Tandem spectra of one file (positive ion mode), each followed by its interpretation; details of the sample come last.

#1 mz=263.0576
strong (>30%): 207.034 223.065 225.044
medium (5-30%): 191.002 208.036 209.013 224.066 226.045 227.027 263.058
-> Reads as siloxane background ion. Confidence 0.95. RT = 213 s

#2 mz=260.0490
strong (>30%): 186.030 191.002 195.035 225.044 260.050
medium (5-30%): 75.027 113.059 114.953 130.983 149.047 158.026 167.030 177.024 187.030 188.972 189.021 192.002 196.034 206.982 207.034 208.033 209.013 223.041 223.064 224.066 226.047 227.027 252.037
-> Reads as metal adduct ion. Confidence 0.54. RT = 214 s

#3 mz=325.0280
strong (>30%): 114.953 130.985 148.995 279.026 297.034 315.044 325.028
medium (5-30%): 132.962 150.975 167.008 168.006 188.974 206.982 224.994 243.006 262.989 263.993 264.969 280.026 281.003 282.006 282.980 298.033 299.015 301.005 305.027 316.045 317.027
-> Reads as calcium adduct ion (CaC9H17O8S+). Confidence 0.61. RT = 216 s

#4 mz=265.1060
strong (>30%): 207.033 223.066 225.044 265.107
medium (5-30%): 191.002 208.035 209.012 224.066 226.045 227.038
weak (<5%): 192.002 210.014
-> Reads as siloxane background ion. Confidence 0.95. RT = 216 s

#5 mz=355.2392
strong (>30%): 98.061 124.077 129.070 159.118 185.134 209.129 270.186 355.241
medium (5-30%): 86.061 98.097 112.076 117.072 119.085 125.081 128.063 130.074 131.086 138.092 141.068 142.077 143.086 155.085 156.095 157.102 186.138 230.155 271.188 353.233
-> Tentative composition C22H31N2O2+. Confidence 0.77. RT = 218 s

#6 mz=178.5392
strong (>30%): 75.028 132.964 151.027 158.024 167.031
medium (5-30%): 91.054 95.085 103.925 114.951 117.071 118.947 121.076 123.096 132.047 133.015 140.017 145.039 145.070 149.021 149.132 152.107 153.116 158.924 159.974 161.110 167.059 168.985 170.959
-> Unassigned. RT = 222 s

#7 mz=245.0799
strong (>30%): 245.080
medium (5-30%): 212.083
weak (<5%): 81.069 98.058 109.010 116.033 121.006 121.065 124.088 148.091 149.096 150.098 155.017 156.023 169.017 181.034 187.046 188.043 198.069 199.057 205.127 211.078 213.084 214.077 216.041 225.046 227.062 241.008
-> Tentative composition C12H14NaO4+. This scan alone may not settle the call. RT = 223 s

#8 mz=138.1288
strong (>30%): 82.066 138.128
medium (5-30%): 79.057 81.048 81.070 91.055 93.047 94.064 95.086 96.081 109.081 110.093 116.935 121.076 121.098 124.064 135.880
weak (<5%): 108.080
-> Losses from the precursor: C3H6 to 96.081, C4H8 to 82.066. Composition C9H16N+; not identified further. This scan alone may not settle the call. RT = 226 s

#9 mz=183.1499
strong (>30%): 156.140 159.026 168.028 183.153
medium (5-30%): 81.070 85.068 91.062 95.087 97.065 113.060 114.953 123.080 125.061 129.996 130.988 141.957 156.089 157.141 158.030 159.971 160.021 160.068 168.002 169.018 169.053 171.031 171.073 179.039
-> Losses from the precursor: HCN to 156.140. Tentative composition C10H19N2O+. The call may need more than this one scan. Some main peaks are unassigned, so the spectrum may be mixed. RT = 228 s

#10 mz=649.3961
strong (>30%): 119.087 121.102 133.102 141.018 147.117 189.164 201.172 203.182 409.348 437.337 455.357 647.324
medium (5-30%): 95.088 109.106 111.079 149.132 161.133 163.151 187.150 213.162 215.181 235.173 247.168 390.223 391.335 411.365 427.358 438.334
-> Tentative composition C36H57O10+. RT = 230 s

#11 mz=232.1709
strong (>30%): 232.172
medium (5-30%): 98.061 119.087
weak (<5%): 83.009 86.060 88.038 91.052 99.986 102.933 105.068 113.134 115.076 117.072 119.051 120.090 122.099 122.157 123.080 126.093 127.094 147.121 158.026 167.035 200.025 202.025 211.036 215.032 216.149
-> Small ions: 98.061 C5H8NO+, 86.060 C4H8NO+. RT = 231 s

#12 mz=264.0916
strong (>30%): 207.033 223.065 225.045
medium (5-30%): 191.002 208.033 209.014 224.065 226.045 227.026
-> Reads as siloxane background ion. Confidence 0.95. RT = 234 s

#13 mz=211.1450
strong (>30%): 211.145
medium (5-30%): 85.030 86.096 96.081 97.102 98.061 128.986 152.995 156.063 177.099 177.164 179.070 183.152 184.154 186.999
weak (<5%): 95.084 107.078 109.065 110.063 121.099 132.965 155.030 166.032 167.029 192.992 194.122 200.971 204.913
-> Main product ions: 98.061 C5H8NO+, 86.096 C5H12N+. Tentative composition C11H19N2O2+. RT = 236 s

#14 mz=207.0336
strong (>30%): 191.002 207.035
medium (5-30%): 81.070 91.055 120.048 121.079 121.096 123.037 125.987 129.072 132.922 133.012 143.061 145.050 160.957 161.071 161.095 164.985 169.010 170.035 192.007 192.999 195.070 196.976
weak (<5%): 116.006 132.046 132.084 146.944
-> Small ions: 143.061 C9H7N2+, 91.055 C7H7+, 81.070 C6H9+. RT = 238 s

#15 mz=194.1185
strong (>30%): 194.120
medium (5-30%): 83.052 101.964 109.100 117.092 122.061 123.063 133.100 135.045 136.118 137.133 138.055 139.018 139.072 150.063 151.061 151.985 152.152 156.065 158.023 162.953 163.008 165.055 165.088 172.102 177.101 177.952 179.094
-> Losses from the precursor: C4H8 to 138.055, C3H9N to 135.045. Small ions: 138.055 C7H8NO2+, 122.061 C7H8NO+. Tentative formulas, best first: C11H16NO2+, score 0.08. RT = 238 s

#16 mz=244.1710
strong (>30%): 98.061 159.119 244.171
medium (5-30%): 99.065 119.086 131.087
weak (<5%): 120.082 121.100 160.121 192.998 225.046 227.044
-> Ion C16H22NO+, likely [M+H]+ of C16H21NO; structure open. This scan alone may not settle the call. Confidence 0.77. RT = 240 s

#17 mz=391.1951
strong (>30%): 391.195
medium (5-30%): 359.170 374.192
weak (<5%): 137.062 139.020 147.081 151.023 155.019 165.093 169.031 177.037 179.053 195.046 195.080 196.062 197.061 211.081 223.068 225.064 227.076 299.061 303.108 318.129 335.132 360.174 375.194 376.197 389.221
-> Losses from the precursor: CH4O to 359.170, C4H8 to 335.132. RT = 241 s

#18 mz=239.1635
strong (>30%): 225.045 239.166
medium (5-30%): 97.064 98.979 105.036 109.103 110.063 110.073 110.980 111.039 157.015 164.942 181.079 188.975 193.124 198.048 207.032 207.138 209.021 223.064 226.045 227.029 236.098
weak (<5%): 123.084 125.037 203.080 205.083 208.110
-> Losses from the precursor: CH4O to 207.138. Tentative composition C14H23O3+. This ion alone may not settle the call. RT = 241 s

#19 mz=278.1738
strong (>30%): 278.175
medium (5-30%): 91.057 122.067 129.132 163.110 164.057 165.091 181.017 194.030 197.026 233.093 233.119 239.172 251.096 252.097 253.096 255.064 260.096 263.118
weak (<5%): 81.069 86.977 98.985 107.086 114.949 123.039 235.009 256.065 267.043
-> Tentative composition C16H24NO3+. This scan alone may not settle the call. RT = 241 s

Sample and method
Sample origin: Eggerthella lenta
Mass spectrometer: maXis
Preparation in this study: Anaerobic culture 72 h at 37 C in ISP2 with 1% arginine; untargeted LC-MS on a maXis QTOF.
This injection: time: 72 h; method: maXis; strain: DSM2243DSMZ; setting: anaerobic, 37 C; medium: ISP2 with 1% arginine
Dataset: UCSF E lenta cultures of 30 isolates
